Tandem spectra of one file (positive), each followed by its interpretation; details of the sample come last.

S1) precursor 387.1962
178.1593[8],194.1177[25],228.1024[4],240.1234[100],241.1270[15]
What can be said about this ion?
Tentative formulas, best first: C13H33N4O5P2+ 0.11. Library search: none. Retention 24.9 min.

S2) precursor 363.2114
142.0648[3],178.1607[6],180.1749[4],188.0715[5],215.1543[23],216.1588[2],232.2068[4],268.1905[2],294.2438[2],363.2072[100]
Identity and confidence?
Low-mass fragments fit 142.0648 C10H8N+. No formula scored well. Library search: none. Retention 24.9 min.

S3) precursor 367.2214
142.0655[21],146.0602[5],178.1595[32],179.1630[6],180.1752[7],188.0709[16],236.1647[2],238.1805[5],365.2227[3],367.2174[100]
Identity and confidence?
Low-mass fragments fit 142.0655 C10H8N+. Tentative formulas, best first: C16H36N2O3PS+ 0.13. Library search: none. Retention 25.0 min.

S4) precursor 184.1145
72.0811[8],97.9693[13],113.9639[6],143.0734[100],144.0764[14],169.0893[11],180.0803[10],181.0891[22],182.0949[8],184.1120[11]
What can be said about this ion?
Low-mass fragments fit 72.0811 C4H10N+. Tentative formulas, best first: C13H14N+ 0.75. Top candidate: [M+H]+ of C13H13N. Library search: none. Retention 25.0 min.

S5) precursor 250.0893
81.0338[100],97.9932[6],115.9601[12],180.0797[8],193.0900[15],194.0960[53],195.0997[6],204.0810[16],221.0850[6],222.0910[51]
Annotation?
Mass differences fit CO to 222.0910, CH2O2 to 204.0810. Tentative formulas, best first: C16H12NO2+ 0.89. Assuming C16H12NO2+: fragment formulas: 222.0910 C15H12NO+, 204.0810 C15H10N+, 194.0960 C14H12N+, 81.0338 C5H5O+. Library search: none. Retention 25.1 min.

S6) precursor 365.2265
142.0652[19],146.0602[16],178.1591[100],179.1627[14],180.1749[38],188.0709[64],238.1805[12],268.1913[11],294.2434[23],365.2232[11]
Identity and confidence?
Low-mass fragments fit 142.0652 C10H8N+. Tentative formulas, best first: C23H29N2O2+ 0.09. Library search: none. Retention 25.1 min.

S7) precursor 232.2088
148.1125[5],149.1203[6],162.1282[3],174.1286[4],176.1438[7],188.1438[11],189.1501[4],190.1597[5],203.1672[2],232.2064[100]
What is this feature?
Best ion formula, uncertain: C16H26N+. Retention 25.1 min.
Assigned peaks: m/z 148.1125 C10H14N+ (C6H12 lost); m/z 149.1203 C10H15N+•; m/z 162.1282 C11H16N+ (C5H10 lost); m/z 174.1286 C12H16N+ (C4H10 lost); m/z 176.1438 C12H18N+ (C4H8 lost); m/z 188.1438 C13H18N+ (C3H8 lost); m/z 190.1597 C13H20N+ (C3H6 lost); m/z 203.1672 C14H21N+•; m/z 232.2064 precursor

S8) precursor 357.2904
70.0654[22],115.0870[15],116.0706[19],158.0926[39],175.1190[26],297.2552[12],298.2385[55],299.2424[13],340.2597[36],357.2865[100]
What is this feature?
Tentatively Arg-C12:0, CCCCCCCCCCCC(=O)NC(CCCNC(=N)N)C(=O)O or a related isomer (C18H36N4O3, [M+H]+). Class: Carboxylic acids and derivatives. Retention 25.1 min.
Assigned peaks: m/z 70.0654 C4H8N+; m/z 115.0870 C5H11N2O+; m/z 116.0706 C5H10NO2+; m/z 158.0926 C6H12N3O2+; m/z 175.1190 C6H15N4O2+; m/z 298.2385 C17H32NO3+ (CH5N3 lost); m/z 340.2597 C18H34N3O3+ (NH3 lost); m/z 357.2865 precursor
Ranked candidates for C18H36N4O3 [M+H]+: Arg-C12:0, CCCCCCCCCCCC(=O)NC(CCCNC(=N)N)C(=O)O (0.62); none of these (0.38)

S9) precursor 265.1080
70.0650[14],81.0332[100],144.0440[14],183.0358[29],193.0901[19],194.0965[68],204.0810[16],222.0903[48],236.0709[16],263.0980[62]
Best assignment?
Low-mass fragments fit 70.0650 C4H8N+. No formula scored well. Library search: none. Retention 25.2 min.

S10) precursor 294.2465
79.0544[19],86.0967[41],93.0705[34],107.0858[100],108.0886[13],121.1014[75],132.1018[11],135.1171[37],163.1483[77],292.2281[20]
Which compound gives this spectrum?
Likely formula C18H31NO2 ([M+H]+, ion C18H32NO2+). Retention 25.2 min.
Assigned peaks: m/z 79.0544 C6H7+; m/z 86.0967 C5H12N+; m/z 93.0705 C7H9+; m/z 107.0858 C8H11+; m/z 121.1014 C9H13+; m/z 132.1018 C6H14NO2+; m/z 135.1171 C10H15+; m/z 163.1483 C12H19+
Ranked candidates for C18H31NO2 [M+H]+: 2-[1-(1-adamantyl)ethylamino]-4-methylpentanoic acid, CC(C)CC(NC(C)C12CC3CC(CC(C3)C1)C2)C(=O)O (0.14); none of these (0.86)

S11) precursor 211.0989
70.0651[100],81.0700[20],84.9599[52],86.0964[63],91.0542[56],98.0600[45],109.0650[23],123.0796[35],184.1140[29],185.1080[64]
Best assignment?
Low-mass fragments fit 91.0542 C7H7+, 81.0700 C6H9+, 70.0651 C4H8N+. Commonly read as 91.0542 (benzyl or tropylium), 70.0651 (proline immonium), though other structures fit. No formula scored well. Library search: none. Retention 25.2 min.

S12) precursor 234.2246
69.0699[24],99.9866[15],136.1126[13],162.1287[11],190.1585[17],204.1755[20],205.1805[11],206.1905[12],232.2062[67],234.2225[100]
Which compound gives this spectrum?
Likely formula C16H27N ([M+H]+, ion C16H28N+). Retention 25.3 min.
Assigned peaks: m/z 69.0699 C5H9+; m/z 136.1126 C9H14N+ (C7H14 lost); m/z 162.1287 C11H16N+ (C5H12 lost); m/z 190.1585 C13H20N+ (C3H8 lost); m/z 204.1755 C14H22N+ (C2H6 lost); m/z 206.1905 C14H24N+ (C2H4 lost); m/z 234.2225 precursor

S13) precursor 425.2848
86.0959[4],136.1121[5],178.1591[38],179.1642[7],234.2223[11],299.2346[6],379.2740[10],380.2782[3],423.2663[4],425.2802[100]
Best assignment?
Likely formula C26H36N2O3 ([M+H]+, ion C26H37N2O3+). Retention 25.3 min.
Assigned peaks: m/z 86.0959 C5H12N+; m/z 136.1121 C9H14N+; m/z 178.1591 C12H20N+; m/z 234.2223 C16H28N+; m/z 379.2740 C25H35N2O+ (CH2O2 lost); m/z 425.2802 precursor

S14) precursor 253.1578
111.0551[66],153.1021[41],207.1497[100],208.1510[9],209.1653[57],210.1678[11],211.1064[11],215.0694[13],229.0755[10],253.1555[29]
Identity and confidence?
Mass differences fit CO2 to 209.1653, CH2O2 to 207.1497. Tentative formulas, best first: C13H21N2O3+ 0.86. Top candidate: [M+H]+ of C13H20N2O3. Assuming C13H21N2O3+: peaks explained: 209.1653 C12H21N2O+, 207.1497 C12H19N2O+, 153.1021 C8H13N2O+, 111.0551 C5H7N2O+. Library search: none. Retention 25.3 min.

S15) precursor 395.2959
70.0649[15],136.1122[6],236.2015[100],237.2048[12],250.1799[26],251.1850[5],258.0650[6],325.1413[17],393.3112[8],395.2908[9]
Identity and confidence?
Low-mass fragments fit 136.1122 C9H14N+, 70.0649 C4H8N+. No formula scored well. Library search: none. Retention 25.4 min.

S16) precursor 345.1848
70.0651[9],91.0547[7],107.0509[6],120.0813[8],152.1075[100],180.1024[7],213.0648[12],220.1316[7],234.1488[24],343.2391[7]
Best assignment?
Low-mass fragments fit 152.1075 C9H14NO+, 120.0813 C8H10N+, 91.0547 C7H7+, 70.0651 C4H8N+. Tentative formulas, best first: C19H25N2O4+ 0.21. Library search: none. Retention 25.4 min.

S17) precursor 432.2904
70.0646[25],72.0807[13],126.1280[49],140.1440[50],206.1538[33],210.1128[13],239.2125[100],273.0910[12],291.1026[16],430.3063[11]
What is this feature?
Low-mass fragments fit 140.1440 C9H18N+, 126.1280 C8H16N+, 72.0807 C4H10N+, 70.0646 C4H8N+. Commonly read as 70.0646 (proline immonium), though other structures fit. No formula scored well. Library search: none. Retention 25.4 min.

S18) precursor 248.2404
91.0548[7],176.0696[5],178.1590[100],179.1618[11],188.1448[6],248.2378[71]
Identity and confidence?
Best ion formula, uncertain: C17H30N+. Retention 25.4 min.
Assigned peaks: m/z 91.0548 C7H7+; m/z 178.1590 C12H20N+ (C5H10 lost); m/z 248.2378 precursor

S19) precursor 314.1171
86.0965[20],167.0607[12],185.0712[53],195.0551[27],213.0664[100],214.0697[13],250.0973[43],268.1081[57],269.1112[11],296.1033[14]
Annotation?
[M+H]+ of C16H15N3O4; best candidate, uncertain: CC(O)C(NC(=O)c1cc2c(cn1)[nH]c1ccccc12)C(=O)O. Retention 25.4 min.
Assigned peaks: m/z 167.0607 C11H7N2+; m/z 185.0712 C11H9N2O+; m/z 195.0551 C12H7N2O+; m/z 213.0664 C12H9N2O2+; m/z 250.0973 C15H12N3O+ (CH2O2 + H2O lost); m/z 268.1081 C15H14N3O2+ (CH2O2 lost); m/z 296.1033 C16H14N3O3+ (H2O lost)
Ranked candidates for C16H15N3O4 [M+H]+: CC(O)C(NC(=O)c1cc2c(cn1)[nH]c1ccccc12)C(=O)O (0.60); none of these (0.40)

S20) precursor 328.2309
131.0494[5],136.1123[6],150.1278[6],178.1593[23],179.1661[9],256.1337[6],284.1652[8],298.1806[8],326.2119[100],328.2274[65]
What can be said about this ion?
Best ion formula, uncertain: C21H30NO2+. Retention 25.5 min.

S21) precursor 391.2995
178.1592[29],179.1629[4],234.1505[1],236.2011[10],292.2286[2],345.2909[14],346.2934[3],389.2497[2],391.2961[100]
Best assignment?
Mass differences fit CH2O2 to 345.2909. Tentative formulas, best first: C23H39N2O3+ 0.97. Top candidate: [M+H]+ of C23H38N2O3. Assuming C23H39N2O3+: assigned ions: 345.2909 C22H37N2O+, 236.2011 C15H26NO+, 178.1592 C12H20N+. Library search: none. Retention 25.5 min.

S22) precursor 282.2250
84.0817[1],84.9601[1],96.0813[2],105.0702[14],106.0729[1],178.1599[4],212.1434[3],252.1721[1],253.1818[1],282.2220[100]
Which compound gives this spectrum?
Tentative formulas, best first: C20H28N+ 0.89. Top candidate: [M+H]+ of C20H27N. Assuming C20H28N+: assigned ions: 212.1434 C15H18N+, 178.1599 C12H20N+, 105.0702 C8H9+, 96.0813 C6H10N+, 84.0817 C5H10N+. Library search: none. Retention 25.6 min.

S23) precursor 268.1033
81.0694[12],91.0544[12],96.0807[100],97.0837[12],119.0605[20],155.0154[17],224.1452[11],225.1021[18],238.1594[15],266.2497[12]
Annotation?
Low-mass fragments fit 81.0694 C6H9+. No formula scored well. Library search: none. Retention 25.6 min.

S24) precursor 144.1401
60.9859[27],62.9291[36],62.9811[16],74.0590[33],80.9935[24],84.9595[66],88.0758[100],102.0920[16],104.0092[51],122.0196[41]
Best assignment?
Likely formula C8H17NO ([M+H]+, ion C8H18NO+). Much of the strong signal is not assigned to this ion. Retention 25.7 min.

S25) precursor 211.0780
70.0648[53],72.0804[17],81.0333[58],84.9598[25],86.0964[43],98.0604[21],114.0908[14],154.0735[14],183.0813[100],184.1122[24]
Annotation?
Mass differences fit CO to 183.0813. Low-mass fragments fit 81.0333 C5H5O+. No formula scored well. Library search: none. Retention 25.7 min.

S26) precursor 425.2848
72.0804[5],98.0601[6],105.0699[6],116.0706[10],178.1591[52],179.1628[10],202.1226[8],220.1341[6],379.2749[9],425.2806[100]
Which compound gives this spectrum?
Likely formula C26H36N2O3 ([M+H]+, ion C26H37N2O3+). Retention 25.7 min.
Assigned peaks: m/z 72.0804 C4H10N+; m/z 98.0601 C5H8NO+; m/z 105.0699 C8H9+; m/z 116.0706 C5H10NO2+; m/z 178.1591 C12H20N+; m/z 202.1226 C13H16NO+; m/z 220.1341 C13H18NO2+; m/z 379.2749 C25H35N2O+ (CH2O2 lost); m/z 425.2806 precursor

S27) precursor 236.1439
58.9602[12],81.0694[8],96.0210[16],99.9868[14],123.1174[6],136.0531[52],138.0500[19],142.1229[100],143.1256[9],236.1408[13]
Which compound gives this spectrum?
Low-mass fragments fit 142.1229 C8H16NO+. No formula scored well. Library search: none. Retention 25.7 min.

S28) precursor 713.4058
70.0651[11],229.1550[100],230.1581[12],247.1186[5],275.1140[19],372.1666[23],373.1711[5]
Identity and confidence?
Best ion formula, uncertain: C35H53N8O8+. Retention 25.7 min.
Assigned peaks: m/z 70.0651 C4H8N+; m/z 229.1550 C11H21N2O3+; m/z 275.1140 C13H15N4O3+

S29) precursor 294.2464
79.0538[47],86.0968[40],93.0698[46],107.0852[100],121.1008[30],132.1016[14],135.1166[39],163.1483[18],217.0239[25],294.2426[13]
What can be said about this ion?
Likely formula C18H31NO2 ([M+H]+, ion C18H32NO2+). Retention 25.7 min.
Assigned peaks: m/z 79.0538 C6H7+; m/z 86.0968 C5H12N+; m/z 93.0698 C7H9+; m/z 107.0852 C8H11+; m/z 121.1008 C9H13+; m/z 132.1016 C6H14NO2+; m/z 135.1166 C10H15+; m/z 163.1483 C12H19+; m/z 294.2426 precursor
Ranked candidates for C18H31NO2 [M+H]+: 2-[1-(1-adamantyl)ethylamino]-4-methylpentanoic acid, CC(C)CC(NC(C)C12CC3CC(CC(C3)C1)C2)C(=O)O (0.11); none of these (0.89)

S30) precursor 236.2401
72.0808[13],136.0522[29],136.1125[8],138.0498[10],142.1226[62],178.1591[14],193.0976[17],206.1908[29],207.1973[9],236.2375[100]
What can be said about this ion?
No formula scored well. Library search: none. Retention 25.8 min.

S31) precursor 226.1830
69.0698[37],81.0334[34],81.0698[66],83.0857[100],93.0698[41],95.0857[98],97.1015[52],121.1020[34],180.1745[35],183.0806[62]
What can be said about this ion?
The ion is C13H24NO2+. A better scan would help confirm this. Retention 25.8 min.
Assigned peaks: m/z 69.0698 C5H9+; m/z 81.0334 C5H5O+; m/z 81.0698 C6H9+; m/z 83.0857 C6H11+; m/z 93.0698 C7H9+; m/z 95.0857 C7H11+; m/z 97.1015 C7H13+; m/z 121.1020 C9H13+; m/z 180.1745 C12H22N+ (CH2O2 lost)

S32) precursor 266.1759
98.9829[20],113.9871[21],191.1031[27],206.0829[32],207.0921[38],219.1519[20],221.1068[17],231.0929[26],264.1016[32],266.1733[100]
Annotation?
The ion is C13H25NNaO3+. Another ion of the same compound would help confirm this. Much of the strong signal is not assigned to this ion. Retention 25.8 min.

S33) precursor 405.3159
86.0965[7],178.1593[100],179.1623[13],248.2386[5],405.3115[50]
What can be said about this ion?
Tentative formulas, best first: C24H41N2O3+ 0.60. Top candidate: [M+H]+ of C24H40N2O3. Assuming C24H41N2O3+: main product ions: 178.1593 C12H20N+, 86.0965 C5H12N+. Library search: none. Retention 25.9 min.

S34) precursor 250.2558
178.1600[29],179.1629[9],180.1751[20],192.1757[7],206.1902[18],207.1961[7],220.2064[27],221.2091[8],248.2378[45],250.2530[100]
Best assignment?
Likely formula C17H31N ([M+H]+, ion C17H32N+). Retention 25.9 min.
Assigned peaks: m/z 178.1600 C12H20N+ (C5H12 lost); m/z 180.1751 C12H22N+ (C5H10 lost); m/z 192.1757 C13H22N+ (C4H10 lost); m/z 206.1902 C14H24N+ (C3H8 lost); m/z 220.2064 C15H26N+ (C2H6 lost); m/z 250.2530 precursor

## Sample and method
Mass spectrometer: maXis
Preparation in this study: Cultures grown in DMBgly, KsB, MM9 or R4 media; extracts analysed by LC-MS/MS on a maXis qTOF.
Sample: run type: medium control; medium: MM9
Data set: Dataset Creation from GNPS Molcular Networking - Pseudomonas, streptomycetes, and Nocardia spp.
